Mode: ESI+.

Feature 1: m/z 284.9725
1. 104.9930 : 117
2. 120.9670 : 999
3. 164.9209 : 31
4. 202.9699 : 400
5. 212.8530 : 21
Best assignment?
Reads as inorganic or metal-containing ion. Confidence 0.80. Retention 17.0 min.

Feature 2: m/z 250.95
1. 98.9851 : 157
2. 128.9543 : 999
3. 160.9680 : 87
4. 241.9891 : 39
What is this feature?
Reads as inorganic or metal-containing ion. Confidence 0.80. Retention 17.0 min.

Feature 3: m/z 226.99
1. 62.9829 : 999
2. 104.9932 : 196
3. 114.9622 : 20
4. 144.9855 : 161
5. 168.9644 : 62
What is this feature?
Reads as inorganic or metal-containing ion. Confidence 0.80. Retention 17.0 min.

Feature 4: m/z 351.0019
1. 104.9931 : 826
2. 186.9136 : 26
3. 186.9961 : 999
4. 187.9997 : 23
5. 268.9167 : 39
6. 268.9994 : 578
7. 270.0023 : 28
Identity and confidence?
Likely salt cluster ion: C8H12O8Na5+. Confidence 0.88. Retention 17.0 min.

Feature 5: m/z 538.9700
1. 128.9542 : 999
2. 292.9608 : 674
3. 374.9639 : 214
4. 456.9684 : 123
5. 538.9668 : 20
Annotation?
Reads as inorganic or metal-containing ion. Confidence 0.80. Retention 17.0 min.

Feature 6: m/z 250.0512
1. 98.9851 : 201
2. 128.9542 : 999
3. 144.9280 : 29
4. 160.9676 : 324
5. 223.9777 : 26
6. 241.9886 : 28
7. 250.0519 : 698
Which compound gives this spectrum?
Reads as inorganic or metal-containing ion. This scan alone may not settle the call. Confidence 0.78. Retention 17.1 min.

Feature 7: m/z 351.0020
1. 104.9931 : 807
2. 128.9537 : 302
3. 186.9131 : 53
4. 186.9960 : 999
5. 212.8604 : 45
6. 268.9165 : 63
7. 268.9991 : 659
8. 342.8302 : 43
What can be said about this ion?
Likely salt cluster ion: C8H12O8Na5+. Confidence 0.88. Retention 17.2 min.

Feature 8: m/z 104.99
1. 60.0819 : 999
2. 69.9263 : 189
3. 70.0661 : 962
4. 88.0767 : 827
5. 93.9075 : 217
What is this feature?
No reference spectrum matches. No formula scored well. Retention 17.2 min.

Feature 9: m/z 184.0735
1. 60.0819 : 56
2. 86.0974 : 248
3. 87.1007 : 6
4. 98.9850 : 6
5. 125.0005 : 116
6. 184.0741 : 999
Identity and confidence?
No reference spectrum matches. No formula scored well. Low-mass fragments fit 86.0974 C5H12N+. Retention 17.2 min.

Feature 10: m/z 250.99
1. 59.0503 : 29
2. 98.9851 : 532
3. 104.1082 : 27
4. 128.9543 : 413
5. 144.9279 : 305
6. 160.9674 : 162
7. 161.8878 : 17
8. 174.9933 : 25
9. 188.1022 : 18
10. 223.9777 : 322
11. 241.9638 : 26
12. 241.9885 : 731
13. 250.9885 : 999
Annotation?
Reads as inorganic or metal-containing ion. Confidence 0.80. Retention 17.2 min.

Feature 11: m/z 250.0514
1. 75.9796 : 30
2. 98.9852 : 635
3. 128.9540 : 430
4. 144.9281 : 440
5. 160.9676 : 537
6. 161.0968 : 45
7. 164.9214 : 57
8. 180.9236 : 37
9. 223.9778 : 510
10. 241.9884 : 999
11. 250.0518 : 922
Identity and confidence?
Reads as inorganic or metal-containing ion. Confidence 0.80. Retention 17.2 min.

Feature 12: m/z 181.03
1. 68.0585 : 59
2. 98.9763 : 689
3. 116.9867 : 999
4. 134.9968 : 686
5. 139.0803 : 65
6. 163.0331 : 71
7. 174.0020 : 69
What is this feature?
Likely calcium adduct ion: CaC9H10Na+. Confidence 0.95. Retention 17.2 min.

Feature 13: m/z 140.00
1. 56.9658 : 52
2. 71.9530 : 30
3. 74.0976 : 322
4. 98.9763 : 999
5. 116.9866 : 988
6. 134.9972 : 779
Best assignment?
Reads as inorganic or metal-containing ion. Confidence 0.80. Retention 17.3 min.

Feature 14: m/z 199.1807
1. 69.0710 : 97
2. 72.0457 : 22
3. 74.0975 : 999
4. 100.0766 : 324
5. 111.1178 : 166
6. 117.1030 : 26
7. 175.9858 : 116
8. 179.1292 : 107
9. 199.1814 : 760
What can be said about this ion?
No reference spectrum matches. No formula scored well. Low-mass fragments fit 111.1178 C8H15+, 100.0766 C5H10NO+, 74.0975 C4H12N+. Retention 17.3 min.

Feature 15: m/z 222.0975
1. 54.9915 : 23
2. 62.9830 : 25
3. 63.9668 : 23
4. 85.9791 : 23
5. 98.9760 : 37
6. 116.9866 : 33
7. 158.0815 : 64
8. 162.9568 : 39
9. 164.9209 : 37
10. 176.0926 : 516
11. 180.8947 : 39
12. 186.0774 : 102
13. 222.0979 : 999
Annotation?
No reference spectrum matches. No formula scored well. Retention 17.3 min.

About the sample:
Organism: Burkholderia_sp
MS platform: Q Exactive
Preparation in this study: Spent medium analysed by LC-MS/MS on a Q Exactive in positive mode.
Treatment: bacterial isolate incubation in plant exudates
Method: Q Exactive, positive mode, LC-MS/MS
Material: spent medium
Strain: URHA0054
Study: Avena isolates exudates uptake
